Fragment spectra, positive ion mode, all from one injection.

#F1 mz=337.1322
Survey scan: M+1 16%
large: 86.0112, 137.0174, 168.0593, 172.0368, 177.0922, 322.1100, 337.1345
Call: Ion formula probably C15H21N4O3S+. Elutes at 157 s. CE 50.
Structure candidates for C15H20N4O3S [M+H]+, most likely first: 0.14 CN(Cc1cn2ccsc2n1)C(=O)NC1CCC(C(=O)O)CC1 (in silico); 0.86 something else
Peak formulas, by exact mass: 337.1345: C15H21N4O3S+ (precursor); 322.1100: C14H18N4O3S+•; 168.0593: C7H10N3S+; 137.0174: C6H5N2S+

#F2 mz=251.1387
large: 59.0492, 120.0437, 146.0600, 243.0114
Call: Ion formula probably C13H19N2O3+. The spectrum may be mixed. Elutes at 157 s. CE 50.
Peak formulas, by exact mass: 146.0600: C9H8NO+; 120.0437: C7H6NO+; 59.0492: C3H7O+

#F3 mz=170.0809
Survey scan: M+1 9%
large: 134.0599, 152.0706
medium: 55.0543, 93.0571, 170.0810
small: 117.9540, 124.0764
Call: [M+H]+ of C8H11NO3, probably pyridoxine, Cc1ncc(CO)c(CO)c1O. Elutes at 157 s. CE 50.
Structure candidates for C8H11NO3 [M+H]+, most likely first: 0.90 pyridoxine, Cc1ncc(CO)c(CO)c1O; 0.10 something else
Peak formulas, by exact mass: 170.0810: C8H12NO3+ (precursor); 152.0706: C8H10NO2+; 134.0599: C8H8NO+; 124.0764: C7H10NO+; 55.0543: C4H7+

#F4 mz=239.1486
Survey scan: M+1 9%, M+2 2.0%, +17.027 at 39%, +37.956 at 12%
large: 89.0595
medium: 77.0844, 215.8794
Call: Likely formula C10H22O6 ([M+H]+, ion C10H23O6+). Elutes at 157 s. CE 50.
Structure candidates for C10H22O6 [M+H]+, most likely first: 0.50 pentaethylene glycol, OCCOCCOCCOCCOCCO; 0.50 something else
Peak formulas, by exact mass: 89.0595: C4H9O2+

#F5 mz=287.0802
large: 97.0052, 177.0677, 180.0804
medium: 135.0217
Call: Ion formula probably C9H21O6P2+. A better scan would help confirm this. The spectrum may be mixed. Elutes at 158 s. CE 50.

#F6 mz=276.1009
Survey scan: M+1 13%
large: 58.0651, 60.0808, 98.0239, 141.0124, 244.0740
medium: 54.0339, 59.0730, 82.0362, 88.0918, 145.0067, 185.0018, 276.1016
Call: Ion formula probably C10H18N3O4S+. A better scan would help confirm this. Elutes at 159 s. CE 50.
Peak formulas, by exact mass: 276.1016: C10H18N3O4S+ (precursor); 244.0740: C9H14N3O3S+; 145.0067: C4H5N2O2S+; 141.0124: C5H5N2OS+; 98.0239: C4H4NO2+; 60.0808: C3H10N+; 58.0651: C3H8N+; 54.0339: C3H4N+

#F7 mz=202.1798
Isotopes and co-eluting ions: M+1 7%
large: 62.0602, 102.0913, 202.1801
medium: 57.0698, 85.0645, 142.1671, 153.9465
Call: [M+H]+ of C11H23NO2, probably 4-Hydroxy-1-(2-hydroxyethyl)-2,2,6,6-tetramethylpiperidine, CC1(C)CC(O)CC(C)(C)N1CCO. Elutes at 159 s. CE 50.
Structure candidates for C11H23NO2 [M+H]+, most likely first: 0.77 4-Hydroxy-1-(2-hydroxyethyl)-2,2,6,6-tetramethylpiperidine, CC1(C)CC(O)CC(C)(C)N1CCO; 0.04 1-(2-hydroxyethyl)-2,2,5,6-tetramethylpiperidin-4-ol, CC1C(O)CC(C)(C)N(CCO)C1C; 0.04 1-(2-hydroxyethyl)-2,2,5,5-tetramethylpiperidin-4-ol, CC1(C)CN(CCO)C(C)(C)CC1O; 0.15 something else
Peak formulas, by exact mass: 202.1801: C11H24NO2+ (precursor); 102.0913: C5H12NO+; 85.0645: C5H9O+; 62.0602: C2H8NO+; 57.0698: C4H9+

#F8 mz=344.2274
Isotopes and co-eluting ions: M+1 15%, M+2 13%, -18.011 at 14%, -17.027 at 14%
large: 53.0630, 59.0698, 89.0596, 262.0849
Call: [M+NH4]+ of C14H30O8; best candidate, uncertain: heptaethylene glycol, OCCOCCOCCOCCOCCOCCOCCO. Some main peaks are unassigned, so the spectrum may be mixed. Elutes at 160 s. CE 50.

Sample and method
Organism or sample type: Homo sapiens (uninfected)
MS platform: Thermo Orbitrap Exploris 240
Health: uninfected
Dose: 41 µM
Material: red blood cells
Time: 8 h
Sample: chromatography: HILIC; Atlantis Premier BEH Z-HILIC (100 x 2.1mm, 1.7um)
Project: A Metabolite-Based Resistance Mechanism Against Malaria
